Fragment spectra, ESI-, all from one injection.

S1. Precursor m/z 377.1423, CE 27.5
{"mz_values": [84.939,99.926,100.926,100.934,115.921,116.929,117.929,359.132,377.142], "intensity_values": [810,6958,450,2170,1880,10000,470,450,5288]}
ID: Probably not a sample metabolite as such: iron adduct ion, FeC16H32NO3Cl-. Estimated probability 0.59.

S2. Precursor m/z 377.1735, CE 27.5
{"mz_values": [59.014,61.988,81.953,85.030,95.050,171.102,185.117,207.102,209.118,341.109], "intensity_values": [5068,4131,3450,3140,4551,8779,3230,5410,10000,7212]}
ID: Fragments with one fitting formula: 95.050 C6H7O-, 85.030 C4H5O2-, 59.014 C2H3O2-.

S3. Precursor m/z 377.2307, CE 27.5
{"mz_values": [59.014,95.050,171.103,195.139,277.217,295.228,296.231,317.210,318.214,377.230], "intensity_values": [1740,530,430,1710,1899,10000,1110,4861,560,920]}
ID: Mass differences fit C2H4O2 to 317.210. Fragments with one fitting formula: 95.050 C6H7O-, 59.014 C2H3O2-.

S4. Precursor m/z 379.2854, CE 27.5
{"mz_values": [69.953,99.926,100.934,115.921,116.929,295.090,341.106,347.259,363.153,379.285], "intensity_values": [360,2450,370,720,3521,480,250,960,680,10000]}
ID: C23H39O4-; most likely C23H40O4 as [M-H]-. No structure assigned.

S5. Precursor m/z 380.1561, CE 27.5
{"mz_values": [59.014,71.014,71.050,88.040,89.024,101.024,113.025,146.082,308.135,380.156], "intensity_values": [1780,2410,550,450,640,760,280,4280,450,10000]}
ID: Likely CC(C)(COC1OC(CO)C(O)C(O)C1O)C(O)C(=O)NCCC(=O)O or a close isomer (C15H27NO10, [M-H]-). Estimated probability 0.71.
Peaks:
  m/z 59.014 C2H3O2-
  m/z 71.014 C3H3O2-
  m/z 71.050 C4H7O-
  m/z 88.040 C3H6NO2-
  m/z 89.024 C3H5O3-
  m/z 101.024 C4H5O3-
  m/z 113.025 C5H5O3-
  m/z 146.082 C6H12NO3-
  m/z 380.156 C15H26NO10- precursor
Chance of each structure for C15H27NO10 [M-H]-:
  CC(C)(COC1OC(CO)C(O)C(O)C1O)C(O)C(=O)NCCC(=O)O (71%)
  other (29%)

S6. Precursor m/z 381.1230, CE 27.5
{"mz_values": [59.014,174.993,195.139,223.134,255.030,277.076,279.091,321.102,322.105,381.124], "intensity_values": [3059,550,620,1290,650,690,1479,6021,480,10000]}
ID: Mass differences fit C2H4O2 to 321.102. Fragments with one fitting formula: 59.014 C2H3O2-.

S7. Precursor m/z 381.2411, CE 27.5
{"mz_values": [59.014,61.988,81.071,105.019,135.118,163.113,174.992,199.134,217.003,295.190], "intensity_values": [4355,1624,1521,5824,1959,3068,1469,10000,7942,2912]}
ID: Fragments with one fitting formula: 163.113 C11H15O-, 135.118 C10H15-, 105.019 C3H5O4-, 81.071 C6H9-, 59.014 C2H3O2-.

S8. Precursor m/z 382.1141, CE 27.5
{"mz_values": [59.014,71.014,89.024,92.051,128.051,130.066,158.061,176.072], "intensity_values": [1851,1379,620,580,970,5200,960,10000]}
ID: Ion formula probably C17H20NO9-. Estimated probability 0.88.
Peaks:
  m/z 59.014 C2H3O2-
  m/z 71.014 C3H3O2-
  m/z 89.024 C3H5O3-
  m/z 92.051 C6H6N-
  m/z 128.051 C9H6N-
  m/z 130.066 C9H8N-
  m/z 158.061 C10H8NO-
  m/z 176.072 C10H10NO2-
Chance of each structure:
  N-glucopyranosyl indole-3-acetic acid, O=C(O)Cc1cn(C2OC(CO)C(O)C(O)C2O)c2ccccc12 as [M+HCOO]- (30%)
  C=CC1C(OC2OC(CO)C(O)C(O)C2O)OC=C2C(=O)OC(C#N)CC21 as [M-H]- (5%)
  other (65%)

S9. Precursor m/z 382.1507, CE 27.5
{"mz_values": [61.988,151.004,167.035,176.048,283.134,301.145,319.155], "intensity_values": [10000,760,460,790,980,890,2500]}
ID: Ion formula probably C18H24NO8-. Estimated probability 0.84.
Peaks:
  m/z 167.035 C8H7O4-

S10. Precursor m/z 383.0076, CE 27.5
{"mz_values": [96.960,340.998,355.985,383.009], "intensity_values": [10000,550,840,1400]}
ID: C15H11O10S-; most likely C15H12O10S as [M-H]-. No structure assigned. Estimated probability 0.70.
Peaks:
  m/z 96.960 HO4S-
  m/z 340.998 C13H9O9S- (C2H2O lost)
  m/z 383.009 C15H11O10S- precursor

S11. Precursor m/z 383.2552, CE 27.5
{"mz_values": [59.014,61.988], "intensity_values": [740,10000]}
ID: Candidate ion formulas, none certain: C20H35N2O5- (63% of fragment height). Fragments with one fitting formula: 59.014 C2H3O2-.

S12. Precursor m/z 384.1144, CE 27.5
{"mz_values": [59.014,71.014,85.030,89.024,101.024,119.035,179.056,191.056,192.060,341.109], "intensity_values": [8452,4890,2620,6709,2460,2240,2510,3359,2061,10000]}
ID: C13H22NO12-; most likely C13H23NO12 as [M-H]-. No structure assigned. Estimated probability 0.80.
Peaks:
  m/z 59.014 C2H3O2-
  m/z 71.014 C3H3O2-
  m/z 85.030 C4H5O2-
  m/z 89.024 C3H5O3-
  m/z 101.024 C4H5O3-
  m/z 119.035 C4H7O4-
  m/z 179.056 C6H11O6-
  m/z 191.056 C7H11O6-
  m/z 341.109 C12H21O11- (HNCO lost)
Chance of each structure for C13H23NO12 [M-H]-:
  NC(=O)OCC1(OC2OC(CO)C(O)C(O)C2O)OC(CO)C(O)C1O (17%)
  other (83%)

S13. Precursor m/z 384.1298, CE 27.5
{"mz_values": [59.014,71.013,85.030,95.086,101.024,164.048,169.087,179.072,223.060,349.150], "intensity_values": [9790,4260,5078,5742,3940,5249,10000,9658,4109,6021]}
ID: Ion formula probably C17H22NO9-. Estimated probability 0.81.
Peaks:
  m/z 59.014 C2H3O2-
  m/z 71.013 C3H3O2-
  m/z 85.030 C4H5O2-
  m/z 95.086 C7H11-
  m/z 101.024 C4H5O3-
  m/z 164.048 C9H8O3-•
  m/z 169.087 C9H13O3-
  m/z 179.072 C10H11O3-

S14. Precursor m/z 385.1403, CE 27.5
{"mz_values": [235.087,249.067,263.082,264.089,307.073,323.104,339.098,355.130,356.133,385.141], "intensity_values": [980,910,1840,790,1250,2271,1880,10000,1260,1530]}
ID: Ion formula probably C20H21N2O6-. Estimated probability 0.63.
Peaks:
  m/z 235.087 C15H11N2O-
  m/z 249.067 C15H9N2O2-
  m/z 263.082 C16H11N2O2-
  m/z 264.089 C13H14NO5-
  m/z 307.073 C17H11N2O4- (C3H10O2 lost)
  m/z 323.104 C18H15N2O4- (C2H6O2 lost)
  m/z 339.098 C18H15N2O5- (C2H6O lost)
  m/z 355.130 C19H19N2O5- (CH2O lost)
  m/z 385.141 C20H21N2O6- precursor

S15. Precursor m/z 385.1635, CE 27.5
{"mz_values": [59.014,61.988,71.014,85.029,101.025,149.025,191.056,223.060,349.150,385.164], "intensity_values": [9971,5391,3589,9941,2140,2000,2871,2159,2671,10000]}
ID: Fragments with one fitting formula: 101.025 C4H5O3-, 85.029 C4H5O2-, 71.014 C3H3O2-, 59.014 C2H3O2-.

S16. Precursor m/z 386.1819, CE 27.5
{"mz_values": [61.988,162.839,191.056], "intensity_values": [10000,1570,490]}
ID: Candidate ion formulas, none certain: C18H28NO8- (60% of fragment height).

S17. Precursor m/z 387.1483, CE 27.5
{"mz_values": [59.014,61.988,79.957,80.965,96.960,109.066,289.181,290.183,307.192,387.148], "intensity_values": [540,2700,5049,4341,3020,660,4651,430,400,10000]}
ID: Candidate ion formulas, none certain: C18H27O7S- (84% of fragment height). If C18H27O7S-: main product ions: 307.192 C18H27O4-, 289.181 C18H25O3-, 109.066 C7H9O-, 96.960 HO4S-, 80.965 HO3S-, 59.014 C2H3O2-.

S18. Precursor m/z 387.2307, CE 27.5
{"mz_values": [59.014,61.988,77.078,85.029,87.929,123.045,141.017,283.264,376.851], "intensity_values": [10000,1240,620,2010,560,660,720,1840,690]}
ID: Fragments with one fitting formula: 123.045 C7H7O2-, 85.029 C4H5O2-, 59.014 C2H3O2-.

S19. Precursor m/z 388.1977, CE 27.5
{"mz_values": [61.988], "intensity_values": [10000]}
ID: Ion formula probably C18H30NO8-. Estimated probability 0.53.

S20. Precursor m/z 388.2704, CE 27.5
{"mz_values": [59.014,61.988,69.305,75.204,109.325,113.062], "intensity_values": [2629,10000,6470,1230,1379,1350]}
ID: Composition C20H38NO6-; not identified further. Estimated probability 0.99.
Peaks:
  m/z 59.014 C2H3O2-
  m/z 113.062 C6H9O2-

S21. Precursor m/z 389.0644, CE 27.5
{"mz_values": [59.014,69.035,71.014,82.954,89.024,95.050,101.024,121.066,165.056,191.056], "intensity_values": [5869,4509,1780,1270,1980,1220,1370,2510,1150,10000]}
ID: C16H18ClO9-; most likely C16H18O9 as [M+Cl]-. No structure assigned. Estimated probability 0.78.
Peaks:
  m/z 59.014 C2H3O2-
  m/z 69.035 C4H5O-
  m/z 71.014 C3H3O2-
  m/z 82.954 ClO3-
  m/z 89.024 C3H5O3-
  m/z 95.050 C6H7O-
  m/z 101.024 C4H5O3-
  m/z 121.066 C8H9O-
  m/z 165.056 C9H9O3-
  m/z 191.056 C7H11O6-

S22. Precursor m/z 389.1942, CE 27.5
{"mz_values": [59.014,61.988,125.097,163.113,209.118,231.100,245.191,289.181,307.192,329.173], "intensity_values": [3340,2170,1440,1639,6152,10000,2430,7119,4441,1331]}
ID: Mass differences fit C2H4O2 to 329.173. Fragments with one fitting formula: 125.097 C8H13O-, 59.014 C2H3O2-.

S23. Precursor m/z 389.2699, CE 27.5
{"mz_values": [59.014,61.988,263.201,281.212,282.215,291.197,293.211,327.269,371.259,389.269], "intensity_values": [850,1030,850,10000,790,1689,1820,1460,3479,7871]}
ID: Candidate ion formulas, none certain: C24H37O4- (44% of fragment height). If C24H37O4-: main product ions: 371.259 C24H35O3-, 291.197 C18H27O3-, 281.212 C17H29O3-, 263.201 C17H27O2-, 59.014 C2H3O2-. Mass differences fit H2O to 371.259.

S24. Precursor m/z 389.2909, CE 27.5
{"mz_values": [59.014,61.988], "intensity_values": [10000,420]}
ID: C21H41O6-; most likely C21H42O6 as [M-H]-. No structure assigned. Estimated probability 0.77.
Peaks:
  m/z 59.014 C2H3O2-

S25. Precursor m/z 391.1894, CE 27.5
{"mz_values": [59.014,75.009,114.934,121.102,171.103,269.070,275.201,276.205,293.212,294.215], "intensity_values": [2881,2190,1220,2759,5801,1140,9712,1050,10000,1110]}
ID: Mass differences fit H3PO4 to 293.212. Fragments with one fitting formula: 171.103 C9H15O3-, 121.102 C9H13-, 75.009 C2H3O3-, 59.014 C2H3O2-.

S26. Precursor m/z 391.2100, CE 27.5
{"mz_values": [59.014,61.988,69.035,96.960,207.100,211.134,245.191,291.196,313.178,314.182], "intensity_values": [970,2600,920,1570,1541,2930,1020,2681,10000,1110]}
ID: Fragments with one fitting formula: 69.035 C4H5O-, 59.014 C2H3O2-.

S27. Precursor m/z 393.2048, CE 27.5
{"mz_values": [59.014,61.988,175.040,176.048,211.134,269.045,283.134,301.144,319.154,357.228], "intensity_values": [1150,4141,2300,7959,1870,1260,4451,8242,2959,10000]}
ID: Composition C19H34ClO6-; not identified further.

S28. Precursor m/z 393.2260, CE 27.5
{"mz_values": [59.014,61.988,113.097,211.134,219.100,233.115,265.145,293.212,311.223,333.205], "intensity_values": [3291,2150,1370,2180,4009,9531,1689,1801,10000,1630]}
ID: Mass differences fit C2H4O2 to 333.205. Fragments with one fitting formula: 113.097 C7H13O-, 59.014 C2H3O2-.

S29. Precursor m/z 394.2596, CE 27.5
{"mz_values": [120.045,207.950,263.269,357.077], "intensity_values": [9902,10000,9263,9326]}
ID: Composition C22H36NO5-; not identified further. Some main peaks are unassigned, so the spectrum may be mixed.

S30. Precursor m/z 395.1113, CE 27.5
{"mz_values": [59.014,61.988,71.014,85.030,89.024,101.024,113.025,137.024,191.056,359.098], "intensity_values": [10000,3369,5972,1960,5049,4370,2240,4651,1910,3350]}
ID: Fragments with one fitting formula: 137.024 C7H5O3-, 113.025 C5H5O3-, 101.024 C4H5O3-, 89.024 C3H5O3-, 85.030 C4H5O2-, 71.014 C3H3O2-, 59.014 C2H3O2-. Commonly read as 137.024 (hydroxybenzoate), 113.025 (hexuronic acid or hexose fragment), 89.024 (lactate), though other structures fit.

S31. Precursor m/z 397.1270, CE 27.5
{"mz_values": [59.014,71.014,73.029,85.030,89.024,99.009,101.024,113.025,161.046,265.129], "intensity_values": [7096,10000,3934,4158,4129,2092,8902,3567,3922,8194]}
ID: Candidate ion formulas, none certain: C15H26O10P- (97% of fragment height). If right, neutral C15H27O10P, [M-H]-. If C15H26O10P-: fragment formulas: 265.129 C11H21O7-, 161.046 C6H9O5-, 113.025 C5H5O3-, 101.024 C4H5O3-, 99.009 C4H3O3-, 89.024 C3H5O3-, 85.030 C4H5O2-, 73.029 C3H5O2-, 71.014 C3H3O2-, 59.014 C2H3O2-.

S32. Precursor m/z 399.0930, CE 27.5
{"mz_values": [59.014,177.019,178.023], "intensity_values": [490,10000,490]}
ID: Ion formula probably C17H19O11-. Estimated probability 0.60.
Peaks:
  m/z 59.014 C2H3O2-
  m/z 177.019 C9H5O4-

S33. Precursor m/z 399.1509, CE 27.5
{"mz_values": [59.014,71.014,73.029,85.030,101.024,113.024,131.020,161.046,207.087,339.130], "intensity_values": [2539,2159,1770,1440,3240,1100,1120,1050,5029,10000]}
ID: C15H27O12-; most likely C13H24O10 as [M+CH3COO]-. No structure assigned. Estimated probability 0.88.
Peaks:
  m/z 59.014 C2H3O2-
  m/z 71.014 C3H3O2-
  m/z 73.029 C3H5O2-
  m/z 85.030 C4H5O2-
  m/z 101.024 C4H5O3-
  m/z 113.024 C5H5O3-
  m/z 161.046 C6H9O5-
  m/z 207.087 C8H15O6-
  m/z 339.130 C13H23O10- (C2H4O2 lost)

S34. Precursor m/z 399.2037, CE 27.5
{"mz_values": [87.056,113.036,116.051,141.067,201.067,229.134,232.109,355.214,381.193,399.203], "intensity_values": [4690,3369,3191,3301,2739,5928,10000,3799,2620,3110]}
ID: C21H27N4O4-; most likely C21H28N4O4 as [M-H]-. No structure assigned. Estimated probability 0.84.
Peaks:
  m/z 87.056 C3H7N2O-
  m/z 113.036 C4H5N2O2-
  m/z 116.051 C8H6N-
  m/z 141.067 C6H9N2O2-
  m/z 201.067 C11H9N2O2-
  m/z 229.134 C14H17N2O-
  m/z 232.109 C12H14N3O2-
  m/z 355.214 C20H27N4O2- (CO2 lost)
  m/z 381.193 C21H25N4O3- (H2O lost)
  m/z 399.203 C21H27N4O4- precursor
Chance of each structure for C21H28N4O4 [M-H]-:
  CC(C)CC1NC(=O)C(C)N(C)C(=O)CNC(=O)C(=Cc2ccccc2)NC1=O (20%)
  CC1CCCCC12NC(=O)N(CC(=O)Nc1ccc(N3CCOCC3)cc1)C2=O (8%)
  other (72%)
